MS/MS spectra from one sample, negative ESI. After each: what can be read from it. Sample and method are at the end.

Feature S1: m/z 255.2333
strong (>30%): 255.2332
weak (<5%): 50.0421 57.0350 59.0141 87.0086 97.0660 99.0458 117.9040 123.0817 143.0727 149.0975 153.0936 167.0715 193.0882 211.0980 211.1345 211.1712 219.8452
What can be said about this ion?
Composition C16H31O2-; not identified further. May be an in-source fragment. Eluted at 464 s. Collision energy 28.

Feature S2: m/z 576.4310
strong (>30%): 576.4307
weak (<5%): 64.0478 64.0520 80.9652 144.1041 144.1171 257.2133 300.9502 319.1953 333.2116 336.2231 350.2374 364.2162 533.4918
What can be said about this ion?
Tentative composition C31H62NO6S-. Eluted at 459 s. Collision energy 28.
Peak assignments: 80.9652: HO3S- | 144.1041: C7H14NO2- | 257.2133: C15H29O3- | 319.1953: C16H31O4S- | 333.2116: C17H33O4S- | 336.2231: C16H34NO4S- | 350.2374: C17H36NO4S- | 364.2162: C17H34NO5S- | 576.4307: C31H62NO6S- precursor

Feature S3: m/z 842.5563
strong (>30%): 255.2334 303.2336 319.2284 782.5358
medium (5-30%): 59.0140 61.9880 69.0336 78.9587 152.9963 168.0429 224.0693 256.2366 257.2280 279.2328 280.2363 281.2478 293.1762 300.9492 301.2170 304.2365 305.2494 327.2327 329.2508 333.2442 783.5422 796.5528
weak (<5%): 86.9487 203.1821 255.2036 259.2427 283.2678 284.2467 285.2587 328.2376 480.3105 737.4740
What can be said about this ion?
Tentative composition C45H81NO11P-. Likely class: Glycerophospholipids. Eluted at 465 s. Collision energy 28.
Peak assignments: 59.0140: C2H3O2- | 78.9587: O3P- | 152.9963: C3H6O5P- | 168.0429: C4H11NO4P- | 224.0693: C7H15NO5P- | 255.2334: C16H31O2- | 257.2280: C19H29- | 279.2328: C18H31O2- | 285.2587: C21H33- | 293.1762: C17H25O4- | 301.2170: C20H29O2- | 303.2336: C20H31O2- | 305.2494: C20H33O2- | 319.2284: C20H31O3- | 327.2327: C22H31O2- | 333.2442: C21H33O3- | 480.3105: C23H47NO7P- | 782.5358: C43H77NO9P- | 796.5528: C44H79NO9P-

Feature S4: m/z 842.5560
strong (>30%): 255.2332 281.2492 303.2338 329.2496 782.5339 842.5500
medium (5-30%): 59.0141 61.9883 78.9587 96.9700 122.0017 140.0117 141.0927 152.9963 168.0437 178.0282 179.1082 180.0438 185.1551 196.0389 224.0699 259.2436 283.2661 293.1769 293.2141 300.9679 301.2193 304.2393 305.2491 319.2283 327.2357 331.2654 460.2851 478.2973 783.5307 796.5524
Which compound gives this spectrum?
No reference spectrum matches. No formula scored well. Mass differences fit C2H4O2 to 782.5339. By mass alone: 141.0927 C8H13O2-, 59.0141 C2H3O2-. Eluted at 457 s. Collision energy 28.

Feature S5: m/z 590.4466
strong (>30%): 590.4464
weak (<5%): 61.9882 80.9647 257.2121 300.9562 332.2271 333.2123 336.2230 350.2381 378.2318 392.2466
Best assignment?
Tentative composition C32H64NO6S-. Eluted at 463 s. Collision energy 28.
Peak assignments: 80.9647: HO3S- | 257.2121: C15H29O3- | 332.2271: C17H34NO3S- | 333.2123: C17H33O4S- | 336.2230: C16H34NO4S- | 350.2381: C17H36NO4S- | 378.2318: C18H36NO5S- | 590.4464: C32H64NO6S- precursor

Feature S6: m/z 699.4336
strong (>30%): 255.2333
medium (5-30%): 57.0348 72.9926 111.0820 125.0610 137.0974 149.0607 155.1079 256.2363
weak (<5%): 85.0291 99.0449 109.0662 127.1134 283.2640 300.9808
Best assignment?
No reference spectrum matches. Tentative formulas, best first: C37H63O12- 0.88. If C37H63O12-: fragment formulas: 283.2640 C18H35O2-, 255.2333 C16H31O2-, 155.1079 C9H15O2-, 149.0607 C9H9O2-, 137.0974 C9H13O-, 125.0610 C7H9O2-, 111.0820 C7H11O-, 72.9926 C2HO3-, 57.0348 C3H5O-. Eluted at 461 s. Collision energy 28.

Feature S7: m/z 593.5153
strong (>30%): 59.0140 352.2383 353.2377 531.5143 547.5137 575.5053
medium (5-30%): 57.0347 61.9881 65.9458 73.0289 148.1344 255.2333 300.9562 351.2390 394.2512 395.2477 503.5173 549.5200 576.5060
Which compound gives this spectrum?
Tentative composition C37H69O5-. A better scan would help confirm this. Eluted at 451 s. Collision energy 28.

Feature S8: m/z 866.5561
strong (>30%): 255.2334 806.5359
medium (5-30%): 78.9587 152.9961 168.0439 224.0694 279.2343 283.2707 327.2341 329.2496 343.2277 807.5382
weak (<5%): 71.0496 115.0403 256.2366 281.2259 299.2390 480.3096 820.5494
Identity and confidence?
Likely the lipid PC 38:6;O (C46H80NO9P, [M+HCOO]-). Eluted at 456 s. Collision energy 28.
Peak assignments: 78.9587: O3P- | 152.9961: C3H6O5P- | 168.0439: C4H11NO4P- | 224.0694: C7H15NO5P- | 255.2334: C16H31O2- | 279.2343: C18H31O2- | 299.2390: C21H31O- | 327.2341: C22H31O2- | 329.2496: C22H33O2- | 343.2277: C22H31O3- | 806.5359: C45H77NO9P-

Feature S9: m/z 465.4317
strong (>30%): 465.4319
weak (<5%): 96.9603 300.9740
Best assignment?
Composition C30H57O3-; not identified further. May be an in-source fragment. Eluted at 458 s. Collision energy 28.

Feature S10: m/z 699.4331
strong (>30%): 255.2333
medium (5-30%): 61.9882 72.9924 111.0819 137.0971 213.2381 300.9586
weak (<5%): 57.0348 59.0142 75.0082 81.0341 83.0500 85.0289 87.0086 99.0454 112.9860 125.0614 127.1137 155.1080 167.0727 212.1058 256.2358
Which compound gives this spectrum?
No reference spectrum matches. No formula scored well. By mass alone: 137.0971 C9H13O-, 111.0819 C7H11O-. Eluted at 452 s. Collision energy 28.

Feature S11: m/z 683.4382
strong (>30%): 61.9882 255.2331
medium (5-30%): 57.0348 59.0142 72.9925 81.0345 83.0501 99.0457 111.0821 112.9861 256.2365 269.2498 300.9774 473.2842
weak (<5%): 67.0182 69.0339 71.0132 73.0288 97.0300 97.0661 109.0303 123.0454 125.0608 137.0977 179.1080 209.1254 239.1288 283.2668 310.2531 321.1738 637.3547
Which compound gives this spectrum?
Tentative composition C37H63O11-. Another ion of the same compound would help confirm this. Eluted at 453 s. Collision energy 28.
Peak assignments: 57.0348: C3H5O- | 59.0142: C2H3O2- | 71.0132: C3H3O2- | 72.9925: C2HO3- | 73.0288: C3H5O2- | 81.0345: C5H5O- | 83.0501: C5H7O- | 99.0457: C5H7O2- | 111.0821: C7H11O- | 137.0977: C9H13O- | 255.2331: C16H31O2- | 269.2498: C17H33O2-

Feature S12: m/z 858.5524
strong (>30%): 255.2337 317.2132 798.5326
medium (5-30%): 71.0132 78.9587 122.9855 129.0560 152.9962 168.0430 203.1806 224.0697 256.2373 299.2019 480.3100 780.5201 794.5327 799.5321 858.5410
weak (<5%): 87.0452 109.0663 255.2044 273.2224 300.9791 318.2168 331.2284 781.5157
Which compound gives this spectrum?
Likely the lipid PC 36:4;O2 (C44H80NO10P, [M+HCOO]-). Eluted at 468 s. Collision energy 28.
Peak assignments: 71.0132: C3H3O2- | 78.9587: O3P- | 122.9855: C2H4O4P- | 129.0560: C6H9O3- | 152.9962: C3H6O5P- | 168.0430: C4H11NO4P- | 203.1806: C15H23- | 224.0697: C7H15NO5P- | 255.2337: C16H31O2- | 273.2224: C19H29O- | 299.2019: C20H27O2- | 317.2132: C20H29O3- | 331.2284: C21H31O3- | 480.3100: C23H47NO7P- | 780.5201: C43H75NO9P- | 798.5326: C43H77NO10P-

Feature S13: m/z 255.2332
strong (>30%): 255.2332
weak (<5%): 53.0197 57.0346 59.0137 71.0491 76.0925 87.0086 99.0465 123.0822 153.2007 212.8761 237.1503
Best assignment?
Tentative composition C16H31O2-. May be an in-source fragment. Eluted at 456 s. Collision energy 28.

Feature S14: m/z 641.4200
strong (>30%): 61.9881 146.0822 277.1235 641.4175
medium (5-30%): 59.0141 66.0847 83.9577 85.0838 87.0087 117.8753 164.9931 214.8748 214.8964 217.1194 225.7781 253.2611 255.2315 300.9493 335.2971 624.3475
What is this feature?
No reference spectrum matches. No formula scored well. By mass alone: 146.0822 C6H12NO3-, 87.0087 C3H3O3-, 59.0141 C2H3O2-. Eluted at 459 s. Collision energy 28.

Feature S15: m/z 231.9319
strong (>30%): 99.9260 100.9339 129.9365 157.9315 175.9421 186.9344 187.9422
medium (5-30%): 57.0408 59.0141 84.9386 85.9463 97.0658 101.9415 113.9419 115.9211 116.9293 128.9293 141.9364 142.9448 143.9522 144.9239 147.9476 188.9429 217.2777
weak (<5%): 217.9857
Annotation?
Likely inorganic or metal-containing ion. Eluted at 452 s. Collision energy 28.

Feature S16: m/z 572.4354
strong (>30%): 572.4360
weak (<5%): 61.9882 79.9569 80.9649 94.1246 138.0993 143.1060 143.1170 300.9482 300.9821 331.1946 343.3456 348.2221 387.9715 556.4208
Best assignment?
Composition C32H62NO5S-; not identified further. A better scan would help confirm this. Eluted at 454 s. Collision energy 28.

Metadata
Source: Mus musculus
Instrument: Thermo Q Exactive HF hybrid Orbitrap
Study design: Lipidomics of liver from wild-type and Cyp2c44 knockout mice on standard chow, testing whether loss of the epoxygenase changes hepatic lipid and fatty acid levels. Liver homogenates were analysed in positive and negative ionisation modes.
Material: liver
Medium: standard chow diet
Dataset: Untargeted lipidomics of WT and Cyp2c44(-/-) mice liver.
